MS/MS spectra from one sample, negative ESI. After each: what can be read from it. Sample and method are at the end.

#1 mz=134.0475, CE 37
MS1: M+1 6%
msms = {134.0478: (100, "C5H4N5- precursor"), 120.9758: 5, 107.0363: (21, "C4H3N4- (loss of HCN)"), 102.9139: 5, 92.0258: (5, "C4H2N3- (loss of CH2N2)"), 74.9541: 5}
[M-H]- of C5H5N5, probably Adenine, Nc1nc[nH]c2ncnc1-2. (p = 0.90). Retention time: 34.7 min.
Possible structures for C5H5N5 [M-H]- (probability): Adenine, Nc1nc[nH]c2ncnc1-2 (0.90) | other (0.10)

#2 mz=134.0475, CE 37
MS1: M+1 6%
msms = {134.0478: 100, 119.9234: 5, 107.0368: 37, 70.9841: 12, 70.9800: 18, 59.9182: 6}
Ion C5H4N5-, likely [M-H]- of C5H5N5; structure open. Retention time: 29.5 min.

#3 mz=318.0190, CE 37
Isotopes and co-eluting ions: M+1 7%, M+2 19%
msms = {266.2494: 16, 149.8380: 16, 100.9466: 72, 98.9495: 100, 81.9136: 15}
Likely inorganic or metal-containing ion. (p = 0.65). Retention time: 49.0 min.

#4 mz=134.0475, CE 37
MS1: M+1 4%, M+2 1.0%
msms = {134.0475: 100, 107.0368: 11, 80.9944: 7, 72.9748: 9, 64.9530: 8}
[M-H]- of C5H5N5; a weak lead is Adenine, Nc1nc[nH]c2ncnc1-2 or something close to it. Retention time: 42.9 min.

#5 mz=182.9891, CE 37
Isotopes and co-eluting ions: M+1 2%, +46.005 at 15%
msms = {115.0041: 24, 112.9860: (100, "C2F3O2- (loss of CHF3)"), 72.9548: 4, 71.0142: 5, 68.9959: (76, "CF3-")}
Best ion formula, uncertain: C3HF6O2-. (p = 0.81). Retention time: 30.3 min.

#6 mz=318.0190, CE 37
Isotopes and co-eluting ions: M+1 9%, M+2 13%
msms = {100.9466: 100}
Likely inorganic or metal-containing ion. (p = 0.65). Retention time: 49.3 min.

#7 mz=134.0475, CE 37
msms = {134.0477: (100, "C5H4N5- precursor"), 127.0250: 4, 107.0366: (25, "C4H3N4- (loss of HCN)"), 92.0258: (8, "C4H2N3- (loss of CH2N2)"), 56.0430: 4}
[M-H]- of C5H5N5, probably Adenine, Nc1nc[nH]c2ncnc1-2. (p = 0.76). Retention time: 51.6 min.
Possible structures for C5H5N5 [M-H]- (probability): Adenine, Nc1nc[nH]c2ncnc1-2 (0.76) | 1H-Pyrazolo[3,4-d]pyrimidin-4-amine, Nc1ncnc2[nH]ncc12 (0.06) | other (0.18)

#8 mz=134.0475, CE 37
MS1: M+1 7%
msms = {134.0477: (100, "C5H4N5- precursor"), 107.0364: (34, "C4H3N4- (loss of HCN)"), 92.0256: (8, "C4H2N3- (loss of CH2N2)"), 83.9271: 5, 82.9914: 5, 68.0317: 6, 57.9843: 4, 53.0250: 5}
[M-H]- of C5H5N5; best candidate, uncertain: Adenine, Nc1nc[nH]c2ncnc1-2. (p = 0.68). Retention time: 28.1 min.
Possible structures for C5H5N5 [M-H]- (probability): Adenine, Nc1nc[nH]c2ncnc1-2 (0.68) | 1H-Pyrazolo[3,4-d]pyrimidin-4-amine, Nc1ncnc2[nH]ncc12 (0.05) | other (0.27)

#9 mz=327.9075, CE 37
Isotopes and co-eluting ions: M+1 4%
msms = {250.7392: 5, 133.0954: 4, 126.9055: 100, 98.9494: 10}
Likely inorganic or metal-containing ion. (p = 0.65). Retention time: 48.8 min.

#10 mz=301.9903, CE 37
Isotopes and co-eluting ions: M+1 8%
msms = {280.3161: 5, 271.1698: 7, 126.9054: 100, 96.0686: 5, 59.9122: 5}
Likely inorganic or metal-containing ion. (p = 0.65). Retention time: 51.8 min.

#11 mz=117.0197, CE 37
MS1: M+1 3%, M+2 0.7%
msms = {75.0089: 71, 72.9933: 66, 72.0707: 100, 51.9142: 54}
Composition C4H5O4-; not identified further. Some main peaks are unassigned, so the spectrum may be mixed. Retention time: 35.6 min.

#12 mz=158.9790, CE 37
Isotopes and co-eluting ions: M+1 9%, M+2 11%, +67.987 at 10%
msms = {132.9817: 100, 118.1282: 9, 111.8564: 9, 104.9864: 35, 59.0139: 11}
Likely inorganic or metal-containing ion. (p = 0.80). Retention time: 26.3 min.

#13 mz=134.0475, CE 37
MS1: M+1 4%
msms = {134.0476: (100, "C5H4N5- precursor"), 107.0365: (25, "C4H3N4- (loss of HCN)"), 92.0257: (6, "C4H2N3- (loss of CH2N2)"), 91.0371: 4, 89.0007: 4}
[M-H]- of C5H5N5, probably Adenine, Nc1nc[nH]c2ncnc1-2. (p = 0.76). Retention time: 32.6 min.
Possible structures for C5H5N5 [M-H]- (probability): Adenine, Nc1nc[nH]c2ncnc1-2 (0.76) | 1H-Pyrazolo[3,4-d]pyrimidin-4-amine, Nc1ncnc2[nH]ncc12 (0.05) | 1,6-dihydroimidazo[4,5-e][1,2,4]triazepine, C1=NNC=Nc2nc[nH]c21 (0.04) | other (0.15)

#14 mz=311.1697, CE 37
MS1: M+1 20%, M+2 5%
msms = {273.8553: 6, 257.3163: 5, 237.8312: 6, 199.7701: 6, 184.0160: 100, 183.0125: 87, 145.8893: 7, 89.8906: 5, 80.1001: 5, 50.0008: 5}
Composition C17H27O3S-; not identified further. A better scan would help confirm this. Some main peaks are unassigned, so the spectrum may be mixed. Retention time: 49.1 min.

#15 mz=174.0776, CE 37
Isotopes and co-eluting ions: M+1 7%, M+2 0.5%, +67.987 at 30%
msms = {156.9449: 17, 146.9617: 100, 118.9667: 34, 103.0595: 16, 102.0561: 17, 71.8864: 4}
Best ion formula, uncertain: C7H12NO4-. Some main peaks are unassigned, so the spectrum may be mixed. Retention time: 48.3 min.

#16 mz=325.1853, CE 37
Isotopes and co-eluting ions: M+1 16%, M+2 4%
msms = {321.7566: 9, 184.0157: 73, 183.0123: (100, "C8H7O3S-"), 120.1603: 8}
[M-H]- of C18H30O3S; a weak lead is Dodecylbenzenesulfonic acid, CCCCCCCCCCCCc1ccc(S(=O)(=O)O)cc1 or something close to it. Class: Benzene and substituted derivatives. (p = 0.54). Retention time: 49.1 min.
Possible structures for C18H30O3S [M-H]- (probability): Dodecylbenzenesulfonic acid, CCCCCCCCCCCCc1ccc(S(=O)(=O)O)cc1 (0.54) | 4-dodecan-3-ylbenzenesulfonic acid, CCCCCCCCCC(CC)c1ccc(S(=O)(=O)O)cc1 (0.08) | 4-dodecan-2-ylbenzenesulfonic acid, CCCCCCCCCCC(C)c1ccc(S(=O)(=O)O)cc1 (0.04) | other (0.34)

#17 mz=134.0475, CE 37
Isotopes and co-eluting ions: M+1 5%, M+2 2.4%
msms = {134.0479: (100, "C5H4N5- precursor"), 107.0366: (32, "C4H3N4- (loss of HCN)"), 92.0256: (5, "C4H2N3- (loss of CH2N2)"), 77.0745: 6, 77.0697: 6}
[M-H]- of C5H5N5, probably Adenine, Nc1nc[nH]c2ncnc1-2. (p = 0.76). Retention time: 45.4 min.
Possible structures for C5H5N5 [M-H]- (probability): Adenine, Nc1nc[nH]c2ncnc1-2 (0.76) | 1H-Pyrazolo[3,4-d]pyrimidin-4-amine, Nc1ncnc2[nH]ncc12 (0.04) | other (0.20)

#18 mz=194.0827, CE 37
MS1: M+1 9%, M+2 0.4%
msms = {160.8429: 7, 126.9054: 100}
Best ion formula, uncertain: C10H12NO3-. Some main peaks are unassigned, so the spectrum may be mixed. Retention time: 48.6 min.

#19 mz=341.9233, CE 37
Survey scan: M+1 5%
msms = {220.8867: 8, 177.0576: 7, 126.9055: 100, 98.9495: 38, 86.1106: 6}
Likely inorganic or metal-containing ion. (p = 0.65). Retention time: 49.4 min.

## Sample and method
Organism: Mus musculus
MS platform: Thermo Q Exactive Plus Orbitrap
Sample: time: 60 min after glutamine; genotype: wild type; material: primary hepatocytes; treatment: 5 mM glutamine resupply after glutamine-free medium; chromatography: Other; HILICpak VT50 2D column (150 mm x 2.0 mm, 5 µm particle size, Shodex, Japan)
Study: GLS2KO vs WT mouse hepatocytes
